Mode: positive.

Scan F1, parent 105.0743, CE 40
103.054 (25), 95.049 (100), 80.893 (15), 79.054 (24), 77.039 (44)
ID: No annotation. The spectrum may be mixed. Retention 926 s.

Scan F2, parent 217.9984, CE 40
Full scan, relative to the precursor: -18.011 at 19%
176.972 (100, CH7O6P2+), 158.961 (75, CH5O5P2+), 98.984 (22)
ID: Ion formula probably C3H10NO6P2+. Estimated probability 0.68. Retention 927 s.

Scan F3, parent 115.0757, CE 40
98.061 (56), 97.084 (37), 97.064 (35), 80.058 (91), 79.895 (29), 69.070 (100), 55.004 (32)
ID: C6H11O2+; most likely C6H10O2 as [M+H]+. No structure assigned. The spectrum may be mixed. Retention 927 s.

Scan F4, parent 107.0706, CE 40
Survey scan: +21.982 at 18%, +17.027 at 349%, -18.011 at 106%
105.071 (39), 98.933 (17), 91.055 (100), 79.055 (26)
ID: C4H11O3+; most likely C4H10O3 as [M+H]+. No structure assigned. Retention 927 s.

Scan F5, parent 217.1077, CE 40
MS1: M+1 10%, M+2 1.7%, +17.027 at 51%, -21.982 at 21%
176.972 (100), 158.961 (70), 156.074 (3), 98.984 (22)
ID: Likely inorganic or metal-containing ion. This scan alone may not settle the call. Estimated probability 0.78. Retention 927 s.

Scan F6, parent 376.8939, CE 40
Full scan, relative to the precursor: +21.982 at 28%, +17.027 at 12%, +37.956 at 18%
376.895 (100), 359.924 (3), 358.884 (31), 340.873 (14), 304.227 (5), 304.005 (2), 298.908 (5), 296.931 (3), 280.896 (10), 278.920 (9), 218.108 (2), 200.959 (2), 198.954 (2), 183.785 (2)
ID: Likely inorganic or metal-containing ion. Estimated probability 0.80. Retention 928 s.

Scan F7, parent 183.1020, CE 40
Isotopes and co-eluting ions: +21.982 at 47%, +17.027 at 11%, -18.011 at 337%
183.101 (54, C10H15O3+ precursor), 165.127 (11), 165.091 (31, C10H13O2+), 155.108 (26, C9H15O2+), 137.096 (14, C9H13O+), 134.991 (10), 127.016 (28), 123.081 (59, C8H11O+), 113.096 (40, C7H13O+), 109.102 (22, C8H13+), 105.034 (63, C7H5O+), 99.045 (16, C5H7O2+), 98.984 (100), 97.065 (15, C6H9O+), 97.029 (68, C5H5O2+), 95.086 (41, C7H11+), 81.070 (23, C6H9+), 69.070 (17, C5H9+), 67.055 (19, C5H7+), 57.070 (15, C4H9+)
ID: Ion formula C10H15O3+; adduct and structure open. Estimated probability 1.00. Retention 928 s.

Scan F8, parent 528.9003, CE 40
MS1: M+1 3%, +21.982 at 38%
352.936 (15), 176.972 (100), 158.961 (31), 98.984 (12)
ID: Likely inorganic or metal-containing ion. Estimated probability 0.80. Retention 928 s.

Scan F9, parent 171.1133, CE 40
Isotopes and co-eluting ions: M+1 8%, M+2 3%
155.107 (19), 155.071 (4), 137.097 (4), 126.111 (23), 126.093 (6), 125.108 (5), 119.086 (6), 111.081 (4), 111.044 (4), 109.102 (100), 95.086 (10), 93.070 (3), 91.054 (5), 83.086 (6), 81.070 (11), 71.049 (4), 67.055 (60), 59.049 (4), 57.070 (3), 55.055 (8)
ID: Ion formula C8H15N2O2+; adduct and structure open. Retention 929 s.

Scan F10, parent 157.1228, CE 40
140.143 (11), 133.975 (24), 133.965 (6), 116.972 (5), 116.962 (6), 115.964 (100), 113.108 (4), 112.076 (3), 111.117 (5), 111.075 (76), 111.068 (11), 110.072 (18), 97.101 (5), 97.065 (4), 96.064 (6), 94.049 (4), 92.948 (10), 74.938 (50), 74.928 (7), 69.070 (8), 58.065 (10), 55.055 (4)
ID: Ion formula probably C9H17O2+. This spectrum alone may not be enough to confirm it. Some main peaks are unassigned, so the spectrum may be mixed. The spectrum may be mixed. Retention 929 s.

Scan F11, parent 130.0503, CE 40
86.916 (16), 84.045 (100, C4H6NO+), 83.960 (15), 74.096 (20), 57.070 (37)
ID: Ion formula C5H8NO3+; adduct and structure open. Estimated probability 1.00. The spectrum may be mixed. Retention 930 s.
Structure candidates, most likely first: glutamic acid, NC(CCC(=O)O)C(=O)O as [M+H-H2O]+ (30%); Pyroglutamic acid, O=C1CCC(C(=O)O)N1 as [M+H]+ (7%); 2-methylidene-1,3-oxazolidine-4-carboxylic acid, C=C1NC(C(=O)O)CO1 as [M+H]+ (3%); other (60%)

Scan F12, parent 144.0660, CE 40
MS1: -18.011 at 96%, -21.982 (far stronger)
144.068 (93), 141.872 (73), 98.061 (100, C5H8NO+)
ID: Ion formula probably C6H10NO3+. This scan alone may not settle the call. Estimated probability 0.89. Retention 930 s.

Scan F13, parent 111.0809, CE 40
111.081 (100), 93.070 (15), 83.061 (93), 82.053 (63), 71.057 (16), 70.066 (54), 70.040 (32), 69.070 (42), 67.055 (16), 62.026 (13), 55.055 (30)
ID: Mass differences fit C2H2O to 69.070. By mass alone: 93.070 C7H9+, 83.061 C4H7N2+, 70.066 C4H8N+, 70.040 C2H4N3+, 69.070 C5H9+, 67.055 C5H7+, 55.055 C4H7+. Commonly read as 70.066 (proline immonium), though other structures fit. The spectrum may be mixed. Retention 931 s.

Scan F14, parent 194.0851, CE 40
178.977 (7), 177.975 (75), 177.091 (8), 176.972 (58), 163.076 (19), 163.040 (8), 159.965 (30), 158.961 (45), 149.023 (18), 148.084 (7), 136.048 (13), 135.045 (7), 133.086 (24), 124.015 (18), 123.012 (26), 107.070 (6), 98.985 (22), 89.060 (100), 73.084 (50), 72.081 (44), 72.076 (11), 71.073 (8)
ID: Ion formula C7H16NO3S+; adduct and structure open. This ion alone may not settle the call. Some main peaks are unassigned, so the spectrum may be mixed. The spectrum may be mixed. Retention 932 s.

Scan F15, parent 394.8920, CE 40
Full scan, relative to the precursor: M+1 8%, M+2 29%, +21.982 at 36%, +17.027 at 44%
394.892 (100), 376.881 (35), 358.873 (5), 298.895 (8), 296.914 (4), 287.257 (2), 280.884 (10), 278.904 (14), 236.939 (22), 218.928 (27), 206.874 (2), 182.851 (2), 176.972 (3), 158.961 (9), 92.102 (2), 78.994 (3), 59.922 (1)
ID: Likely inorganic or metal-containing ion. Estimated probability 0.80. Retention 933 s.

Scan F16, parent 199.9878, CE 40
176.972 (19), 158.961 (100, CH5O5P2+)
ID: Ion formula probably C3H8NO5P2+. Estimated probability 0.51. Retention 934 s.

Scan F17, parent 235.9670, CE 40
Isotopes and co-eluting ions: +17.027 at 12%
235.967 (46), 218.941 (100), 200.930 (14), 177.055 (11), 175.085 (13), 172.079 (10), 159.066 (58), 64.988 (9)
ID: Likely inorganic or metal-containing ion. Estimated probability 0.80. Retention 935 s.

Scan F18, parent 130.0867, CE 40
130.086 (22, C6H12NO2+ precursor), 119.088 (14), 84.045 (100, C4H6NO+), 74.096 (24, C4H12N+), 57.070 (44, C4H9+)
ID: C6H12NO2+; most likely C6H11NO2 as [M+H]+. No structure assigned. Estimated probability 0.85. The spectrum may be mixed. Retention 935 s.

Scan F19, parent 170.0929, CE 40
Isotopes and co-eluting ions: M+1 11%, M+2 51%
170.094 (39, C7H12N3O2+ precursor), 125.108 (44), 125.071 (3), 124.087 (100, C6H10N3+), 109.076 (15, C6H9N2+), 108.081 (4), 107.086 (3), 97.102 (3), 97.076 (3), 96.068 (4), 93.058 (5), 83.060 (8, C4H7N2+ from *c1cn(C)cn1)
ID: Likely 1-Methyl-L-histidine, Cn1cnc(CC(N)C(=O)O)c1 (C7H11N3O2, [M+H]+). Likely class: Carboxylic acids and derivatives. Estimated probability 0.75. Retention 936 s.
Structure candidates for C7H11N3O2 [M+H]+, most likely first: 1-Methyl-L-histidine, Cn1cnc(CC(N)C(=O)O)c1 (75%); 3-methylhistidine, Cn1cncc1CC(N)C(=O)O (4%); other (21%)

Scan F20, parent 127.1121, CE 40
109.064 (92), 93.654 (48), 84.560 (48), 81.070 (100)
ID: Ion formula C8H15O+; adduct and structure open. The spectrum may be mixed. Retention 936 s.

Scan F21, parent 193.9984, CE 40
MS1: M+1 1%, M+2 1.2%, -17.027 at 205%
176.972 (100, CH7O6P2+), 158.961 (50, CH5O5P2+), 135.044 (3), 123.011 (9), 98.984 (14), 72.081 (19)
ID: Likely Medronic acid, O=P(O)(O)CP(=O)(O)O (CH6O6P2, [M+NH4]+). Estimated probability 0.80. Retention 937 s.
Structure candidates for CH6O6P2 [M+NH4]+, most likely first: Medronic acid, O=P(O)(O)CP(=O)(O)O (80%); other (20%)

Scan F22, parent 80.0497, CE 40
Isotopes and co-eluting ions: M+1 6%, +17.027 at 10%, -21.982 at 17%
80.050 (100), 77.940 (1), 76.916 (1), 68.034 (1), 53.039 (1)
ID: Ion formula C5H6N+; adduct and structure open. Retention 937 s.

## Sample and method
Instrument: Thermo Q Exactive HF-X Orbitrap
Preparation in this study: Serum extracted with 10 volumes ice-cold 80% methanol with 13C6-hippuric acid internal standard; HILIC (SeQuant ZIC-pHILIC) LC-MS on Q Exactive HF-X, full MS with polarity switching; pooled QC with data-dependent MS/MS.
Run type: pooled QC
Method: positive ion data-dependent MS/MS
Sample metadata: material: Blood (serum); chromatography: HILIC; SeQuant ZIC- pHILIC (150 x 2.1mm,5um)
Study: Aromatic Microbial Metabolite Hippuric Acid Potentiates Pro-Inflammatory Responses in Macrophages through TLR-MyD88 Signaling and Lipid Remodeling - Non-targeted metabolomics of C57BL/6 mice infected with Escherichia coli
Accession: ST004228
